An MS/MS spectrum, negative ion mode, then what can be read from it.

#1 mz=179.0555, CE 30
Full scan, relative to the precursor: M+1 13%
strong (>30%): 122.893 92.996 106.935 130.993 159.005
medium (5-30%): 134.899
Ion formula probably C6H11O6-. This ion alone may not settle the call. Some main peaks are unassigned, so the spectrum may be mixed. RT = 2.5 min

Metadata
Mass spectrometer: Thermo Q Exactive HF hybrid Orbitrap
Run type: pooled QC
This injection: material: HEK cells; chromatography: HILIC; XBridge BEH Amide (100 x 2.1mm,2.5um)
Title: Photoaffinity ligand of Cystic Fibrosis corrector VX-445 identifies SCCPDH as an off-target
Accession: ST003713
